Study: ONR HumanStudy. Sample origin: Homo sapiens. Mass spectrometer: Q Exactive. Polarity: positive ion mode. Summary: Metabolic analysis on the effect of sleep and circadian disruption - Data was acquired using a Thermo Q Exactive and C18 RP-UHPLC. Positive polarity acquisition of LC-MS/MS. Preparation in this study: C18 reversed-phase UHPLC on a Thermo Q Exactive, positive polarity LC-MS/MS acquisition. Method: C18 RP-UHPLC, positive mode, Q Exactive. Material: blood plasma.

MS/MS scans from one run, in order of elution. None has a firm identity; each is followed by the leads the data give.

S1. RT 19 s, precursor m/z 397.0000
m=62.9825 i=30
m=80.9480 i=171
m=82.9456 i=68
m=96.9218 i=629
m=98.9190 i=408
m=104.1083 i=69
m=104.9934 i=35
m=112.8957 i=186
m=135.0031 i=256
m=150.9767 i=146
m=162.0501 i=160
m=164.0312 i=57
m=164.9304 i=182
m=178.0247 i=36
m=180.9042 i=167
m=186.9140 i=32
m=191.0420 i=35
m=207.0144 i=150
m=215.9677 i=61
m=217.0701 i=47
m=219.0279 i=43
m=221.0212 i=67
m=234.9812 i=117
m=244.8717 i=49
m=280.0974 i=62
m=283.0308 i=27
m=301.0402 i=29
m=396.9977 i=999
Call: Reads as inorganic or metal-containing ion. This scan alone may not settle the call.

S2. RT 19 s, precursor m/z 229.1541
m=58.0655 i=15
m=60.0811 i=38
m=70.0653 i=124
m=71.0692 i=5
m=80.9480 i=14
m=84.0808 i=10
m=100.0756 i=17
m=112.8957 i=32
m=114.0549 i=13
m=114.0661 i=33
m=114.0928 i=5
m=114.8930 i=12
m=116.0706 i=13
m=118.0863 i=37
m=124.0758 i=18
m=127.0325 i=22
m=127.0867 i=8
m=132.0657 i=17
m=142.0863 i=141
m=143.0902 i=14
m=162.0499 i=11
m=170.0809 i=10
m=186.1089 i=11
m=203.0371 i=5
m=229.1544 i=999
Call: Tentatively Tmap, CC(C(=O)N1CCCC1C(=O)[O-])[N+](C)(C)C (C11H21N2O3, [M]+).
Fragment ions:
- 58.0655 C3H8N+
- 60.0811 C3H10N+
- 70.0653 C4H8N+
- 84.0808 C5H10N+
- 100.0756 C5H10NO+
- 114.0549 C5H8NO2+
- 116.0706 C5H10NO2+
- 118.0863 C5H12NO2+
- 124.0758 C7H10NO+
- 127.0867 C6H11N2O+
- 132.0657 C5H10NO3+ (loss of C6H11N)
- 142.0863 C7H12NO2+ (loss of C4H9NO)
- 170.0809 C8H12NO3+ (loss of C3H9N)
- 229.1544 C11H21N2O3+ (precursor)
Chance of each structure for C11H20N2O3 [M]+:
- Tmap, CC(C(=O)N1CCCC1C(=O)[O-])[N+](C)(C)C, p=0.67
- not listed, p=0.33

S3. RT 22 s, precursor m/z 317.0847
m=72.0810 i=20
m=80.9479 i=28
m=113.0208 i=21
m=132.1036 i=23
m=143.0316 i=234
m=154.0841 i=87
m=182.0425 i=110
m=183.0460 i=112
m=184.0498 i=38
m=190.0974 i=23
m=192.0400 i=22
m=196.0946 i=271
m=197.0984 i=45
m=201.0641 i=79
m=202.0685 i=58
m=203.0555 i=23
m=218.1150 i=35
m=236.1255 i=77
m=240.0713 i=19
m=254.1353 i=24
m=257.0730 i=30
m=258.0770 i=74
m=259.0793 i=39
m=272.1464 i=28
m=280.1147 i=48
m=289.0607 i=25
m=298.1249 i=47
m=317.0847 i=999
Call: Small ions: 72.0810 C4H10N+.

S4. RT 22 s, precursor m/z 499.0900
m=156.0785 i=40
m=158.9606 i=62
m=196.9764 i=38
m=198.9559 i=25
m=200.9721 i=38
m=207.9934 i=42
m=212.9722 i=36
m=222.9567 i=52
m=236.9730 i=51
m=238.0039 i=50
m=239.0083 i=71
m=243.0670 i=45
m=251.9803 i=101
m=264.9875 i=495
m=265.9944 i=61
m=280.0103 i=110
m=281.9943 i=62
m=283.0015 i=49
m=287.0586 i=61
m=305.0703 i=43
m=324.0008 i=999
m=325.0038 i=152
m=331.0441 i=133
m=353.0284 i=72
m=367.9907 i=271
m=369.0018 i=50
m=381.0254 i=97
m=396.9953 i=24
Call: Reads as metal adduct ion.

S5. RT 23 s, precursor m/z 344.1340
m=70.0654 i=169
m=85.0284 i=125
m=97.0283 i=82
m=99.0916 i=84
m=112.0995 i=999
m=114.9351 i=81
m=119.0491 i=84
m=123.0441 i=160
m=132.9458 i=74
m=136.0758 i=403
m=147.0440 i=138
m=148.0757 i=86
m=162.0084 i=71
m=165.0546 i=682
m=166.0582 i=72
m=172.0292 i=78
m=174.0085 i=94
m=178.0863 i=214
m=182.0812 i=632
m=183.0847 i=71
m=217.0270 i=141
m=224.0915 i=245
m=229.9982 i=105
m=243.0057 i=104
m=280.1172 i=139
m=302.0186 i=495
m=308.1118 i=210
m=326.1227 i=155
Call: Likely formula C15H21NO8 ([M+H]+, ion C15H22NO8+).
Fragment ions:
- 70.0654 C4H8N+
- 85.0284 C4H5O2+
- 97.0283 C5H5O2+
- 119.0491 C8H7O+
- 123.0441 C7H7O2+
- 136.0758 C8H10NO+
- 147.0440 C9H7O2+
- 148.0757 C9H10NO+
- 165.0546 C9H9O3+
- 178.0863 C10H12NO2+
- 182.0812 C9H12NO3+
- 224.0915 C11H14NO4+
- 280.1172 C14H18NO5+ (loss of CH2O2 + H2O)
- 308.1118 C15H18NO6+ (loss of 2 H2O)
- 326.1227 C15H20NO7+ (loss of H2O)
Chance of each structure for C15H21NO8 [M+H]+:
- O=C(O)C(Cc1ccc(O)cc1)NC1OC(CO)C(O)C(O)C1O, p=0.15
- N-(1-deoxy-fructopyranos-1-yl)-tyrosine betaine, O=C(O)C(Cc1ccc(O)cc1)NCC1(O)OCC(O)C(O)C1O, p=0.05
- N-Fructosyl tyrosine, O=C(O)C(Cc1ccc(O)cc1)NCC1(O)OC(CO)C(O)C1O, p=0.03
- O=C(O)C(Cc1ccc(O)cc1)NC1(CO)OC(CO)C(O)C1O, p=0.03
- not listed, p=0.74

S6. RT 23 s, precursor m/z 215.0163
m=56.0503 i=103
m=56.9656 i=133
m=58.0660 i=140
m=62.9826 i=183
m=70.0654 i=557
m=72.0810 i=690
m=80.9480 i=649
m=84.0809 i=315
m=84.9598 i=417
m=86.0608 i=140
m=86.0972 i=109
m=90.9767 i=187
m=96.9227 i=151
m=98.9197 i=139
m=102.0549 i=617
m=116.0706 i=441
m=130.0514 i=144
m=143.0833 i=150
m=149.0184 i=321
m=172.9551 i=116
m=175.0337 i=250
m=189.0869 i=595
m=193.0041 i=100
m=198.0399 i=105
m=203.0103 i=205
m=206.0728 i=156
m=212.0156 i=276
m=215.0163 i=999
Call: Not annotated.

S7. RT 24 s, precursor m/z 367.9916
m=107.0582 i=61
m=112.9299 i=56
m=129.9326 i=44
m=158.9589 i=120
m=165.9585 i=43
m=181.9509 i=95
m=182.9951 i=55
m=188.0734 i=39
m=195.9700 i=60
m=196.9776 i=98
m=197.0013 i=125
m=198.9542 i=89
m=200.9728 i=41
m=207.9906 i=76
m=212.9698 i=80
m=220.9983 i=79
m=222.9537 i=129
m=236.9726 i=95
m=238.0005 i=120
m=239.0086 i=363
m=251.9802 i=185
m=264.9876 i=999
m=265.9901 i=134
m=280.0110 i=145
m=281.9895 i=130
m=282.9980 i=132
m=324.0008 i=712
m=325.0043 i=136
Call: Reads as metal adduct ion.

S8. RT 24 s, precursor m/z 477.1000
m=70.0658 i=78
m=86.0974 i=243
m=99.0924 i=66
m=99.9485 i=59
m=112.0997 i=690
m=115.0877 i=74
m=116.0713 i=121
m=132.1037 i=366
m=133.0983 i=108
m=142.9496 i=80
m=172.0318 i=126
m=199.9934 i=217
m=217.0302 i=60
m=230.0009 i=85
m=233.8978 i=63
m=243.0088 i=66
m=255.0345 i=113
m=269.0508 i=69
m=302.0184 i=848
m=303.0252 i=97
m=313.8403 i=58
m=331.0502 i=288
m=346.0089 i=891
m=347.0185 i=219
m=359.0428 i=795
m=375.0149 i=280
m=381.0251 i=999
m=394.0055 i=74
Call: Small ions: 116.0713 C5H10NO2+, 99.0924 C5H11N2+, 86.0974 C5H12N+, 70.0658 C4H8N+.

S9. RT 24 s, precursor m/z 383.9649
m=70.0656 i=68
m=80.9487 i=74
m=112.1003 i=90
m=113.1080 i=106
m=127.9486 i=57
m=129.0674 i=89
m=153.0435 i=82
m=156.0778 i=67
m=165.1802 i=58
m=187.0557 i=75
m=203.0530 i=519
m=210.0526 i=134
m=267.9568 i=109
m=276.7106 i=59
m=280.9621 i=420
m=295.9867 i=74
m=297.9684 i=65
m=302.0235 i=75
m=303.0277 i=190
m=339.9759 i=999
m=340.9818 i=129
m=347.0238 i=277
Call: Mass differences fit CO2 to 339.9759. Small ions: 113.1080 C6H13N2+, 70.0656 C4H8N+.

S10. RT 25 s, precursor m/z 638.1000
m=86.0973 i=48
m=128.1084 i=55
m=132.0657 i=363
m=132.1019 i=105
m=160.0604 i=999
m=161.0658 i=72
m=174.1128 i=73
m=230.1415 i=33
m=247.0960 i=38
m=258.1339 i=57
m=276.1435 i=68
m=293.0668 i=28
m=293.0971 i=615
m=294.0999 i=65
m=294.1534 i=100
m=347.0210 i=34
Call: Small ions: 174.1128 C8H16NO3+, 132.0657 C5H10NO3+.

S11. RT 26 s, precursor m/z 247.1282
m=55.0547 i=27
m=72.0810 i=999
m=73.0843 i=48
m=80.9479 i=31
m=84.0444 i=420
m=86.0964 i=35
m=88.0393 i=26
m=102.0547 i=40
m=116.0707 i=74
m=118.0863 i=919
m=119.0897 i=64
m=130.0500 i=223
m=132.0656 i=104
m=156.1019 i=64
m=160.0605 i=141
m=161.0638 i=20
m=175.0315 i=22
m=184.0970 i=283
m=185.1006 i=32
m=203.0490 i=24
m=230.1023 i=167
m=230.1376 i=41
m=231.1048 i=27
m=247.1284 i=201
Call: Tentatively gamma-glutamylvaline, CC(C)C(NC(=O)CCC(N)C(=O)O)C(=O)O (C10H18N2O5, [M+H]+).
Fragment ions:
- 72.0810 C4H10N+
- 84.0444 C4H6NO+
- 102.0547 C4H8NO2+
- 116.0707 C5H10NO2+
- 118.0863 C5H12NO2+
- 130.0500 C5H8NO3+
- 132.0656 C5H10NO3+
- 156.1019 C8H14NO2+ (loss of C2H5NO3)
- 160.0605 C6H10NO4+ (loss of C4H9NO)
- 184.0970 C9H14NO3+ (loss of CH5NO2)
- 230.1023 C10H16NO5+ (loss of NH3)
- 247.1284 C10H19N2O5+ (precursor)
Chance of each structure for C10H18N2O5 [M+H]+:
- gamma-glutamylvaline, CC(C)C(NC(=O)CCC(N)C(=O)O)C(=O)O, p=0.69
- 2-amino-5-[[(1S)-1-carboxybutyl]amino]-5-oxopentanoic acid, CCCC(NC(=O)CCC(N)C(=O)O)C(=O)O, p=0.04
- not listed, p=0.27

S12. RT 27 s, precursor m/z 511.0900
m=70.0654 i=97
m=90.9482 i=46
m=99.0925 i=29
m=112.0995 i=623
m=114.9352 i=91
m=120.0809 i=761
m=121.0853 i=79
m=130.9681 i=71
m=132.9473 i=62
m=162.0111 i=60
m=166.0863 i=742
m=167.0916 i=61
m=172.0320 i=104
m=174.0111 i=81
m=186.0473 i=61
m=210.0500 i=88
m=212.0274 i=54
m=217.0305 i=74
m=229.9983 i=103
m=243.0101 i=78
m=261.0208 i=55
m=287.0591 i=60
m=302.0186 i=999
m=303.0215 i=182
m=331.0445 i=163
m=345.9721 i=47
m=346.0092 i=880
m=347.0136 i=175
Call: Small ions: 120.0809 C8H10N+, 70.0654 C4H8N+.

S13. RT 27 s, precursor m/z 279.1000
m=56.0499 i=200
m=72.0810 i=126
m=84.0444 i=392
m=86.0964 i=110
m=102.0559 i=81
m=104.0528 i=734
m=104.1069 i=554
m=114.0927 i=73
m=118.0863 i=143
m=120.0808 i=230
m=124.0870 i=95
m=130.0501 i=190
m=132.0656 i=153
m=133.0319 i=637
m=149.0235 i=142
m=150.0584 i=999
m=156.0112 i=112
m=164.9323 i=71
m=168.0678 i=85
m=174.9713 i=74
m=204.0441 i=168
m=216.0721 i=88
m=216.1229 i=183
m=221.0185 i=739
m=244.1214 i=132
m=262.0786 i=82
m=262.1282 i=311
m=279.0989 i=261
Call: Tentatively gamma-Glutamylmethionine, CSCCC(NC(=O)CCC(N)C(=O)O)C(=O)O (C10H18N2O5S, [M+H]+). Likely class: Carboxylic acids and derivatives.
Fragment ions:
- 56.0499 C3H6N+
- 72.0810 C4H10N+
- 84.0444 C4H6NO+
- 86.0964 C5H12N+
- 102.0559 C4H8NO2+
- 104.0528 C4H10NS+
- 104.1069 C5H14NO+
- 118.0863 C5H12NO2+
- 120.0808 C8H10N+
- 130.0501 C5H8NO3+
- 132.0656 C5H10NO3+
- 133.0319 C5H9O2S+
- 149.0235 C8H5O3+
- 150.0584 C5H12NO2S+
- 216.1229 C10H18NO4+ (loss of HNOS)
- 279.0989 C10H19N2O5S+ (precursor)
Chance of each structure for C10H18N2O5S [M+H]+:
- gamma-Glutamylmethionine, CSCCC(NC(=O)CCC(N)C(=O)O)C(=O)O, p=0.65
- not listed, p=0.35

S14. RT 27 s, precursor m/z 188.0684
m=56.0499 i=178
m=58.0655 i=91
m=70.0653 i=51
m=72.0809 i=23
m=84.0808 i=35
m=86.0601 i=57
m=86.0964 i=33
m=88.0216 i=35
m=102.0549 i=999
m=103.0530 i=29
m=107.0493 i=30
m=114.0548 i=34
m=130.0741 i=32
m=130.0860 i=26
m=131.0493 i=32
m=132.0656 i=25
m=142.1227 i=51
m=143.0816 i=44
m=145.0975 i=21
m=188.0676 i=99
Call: Tentative composition C9H11NNaO2+. The call may need more than this one scan.
Fragment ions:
- 56.0499 C3H6N+
- 58.0655 C3H8N+
- 70.0653 C4H8N+
- 86.0601 C4H8NO+
- 102.0549 C4H8NO2+ (loss of C5H3Na)
- 188.0676 C9H11NNaO2+ (precursor)
Chance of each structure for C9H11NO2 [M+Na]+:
- Phenylalanine, NC(Cc1ccccc1)C(=O)O, p=0.29
- 3-amino-3-phenylpropionic acid, NC(CC(=O)O)c1ccccc1, p=0.10
- not listed, p=0.61

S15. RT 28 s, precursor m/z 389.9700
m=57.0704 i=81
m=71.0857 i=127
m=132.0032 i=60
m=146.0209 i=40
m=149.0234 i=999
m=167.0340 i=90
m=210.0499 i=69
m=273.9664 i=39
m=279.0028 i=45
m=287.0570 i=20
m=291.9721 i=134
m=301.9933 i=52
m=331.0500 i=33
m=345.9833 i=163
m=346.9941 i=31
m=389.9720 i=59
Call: Small ions: 71.0857 C5H11+, 57.0704 C4H9+.

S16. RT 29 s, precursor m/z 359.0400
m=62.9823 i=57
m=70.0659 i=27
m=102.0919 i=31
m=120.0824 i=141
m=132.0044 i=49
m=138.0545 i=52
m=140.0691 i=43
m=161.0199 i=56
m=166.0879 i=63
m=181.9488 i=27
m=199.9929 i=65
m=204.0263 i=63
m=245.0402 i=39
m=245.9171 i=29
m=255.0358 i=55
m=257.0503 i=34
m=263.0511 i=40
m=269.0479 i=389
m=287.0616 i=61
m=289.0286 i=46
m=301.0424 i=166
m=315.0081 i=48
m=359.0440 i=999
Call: Small ions: 102.0919 C5H12NO+, 70.0659 C4H8N+.

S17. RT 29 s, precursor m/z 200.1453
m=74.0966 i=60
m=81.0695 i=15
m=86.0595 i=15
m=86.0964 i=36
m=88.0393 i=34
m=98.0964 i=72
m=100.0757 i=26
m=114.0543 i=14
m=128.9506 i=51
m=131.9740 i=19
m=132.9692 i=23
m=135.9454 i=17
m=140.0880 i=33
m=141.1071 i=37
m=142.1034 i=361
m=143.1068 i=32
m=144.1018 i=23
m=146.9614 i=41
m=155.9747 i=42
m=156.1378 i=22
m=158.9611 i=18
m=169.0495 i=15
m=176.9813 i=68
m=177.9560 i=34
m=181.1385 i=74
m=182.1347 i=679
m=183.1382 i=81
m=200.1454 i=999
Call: Mass differences fit H2O to 182.1347. Small ions: 98.0964 C6H12N+, 86.0964 C5H12N+, 74.0966 C4H12N+.

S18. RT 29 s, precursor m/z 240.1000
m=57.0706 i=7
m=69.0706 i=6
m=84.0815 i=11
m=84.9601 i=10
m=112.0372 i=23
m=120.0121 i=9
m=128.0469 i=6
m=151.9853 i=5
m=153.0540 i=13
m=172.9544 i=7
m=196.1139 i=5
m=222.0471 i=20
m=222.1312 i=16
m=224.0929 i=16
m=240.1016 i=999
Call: Small ions: 84.0815 C5H10N+, 69.0706 C5H9+, 57.0706 C4H9+.

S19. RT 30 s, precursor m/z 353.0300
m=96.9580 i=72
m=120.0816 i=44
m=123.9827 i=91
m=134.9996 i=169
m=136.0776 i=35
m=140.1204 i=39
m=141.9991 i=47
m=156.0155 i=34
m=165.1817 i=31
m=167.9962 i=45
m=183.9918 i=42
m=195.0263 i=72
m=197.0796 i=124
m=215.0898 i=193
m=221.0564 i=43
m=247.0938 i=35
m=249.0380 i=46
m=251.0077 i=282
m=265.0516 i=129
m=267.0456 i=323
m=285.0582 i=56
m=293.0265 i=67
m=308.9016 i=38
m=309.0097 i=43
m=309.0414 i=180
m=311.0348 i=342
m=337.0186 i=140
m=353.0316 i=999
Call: Mass differences fit CO2 to 309.0414. Small ions: 120.0816 C8H10N+.
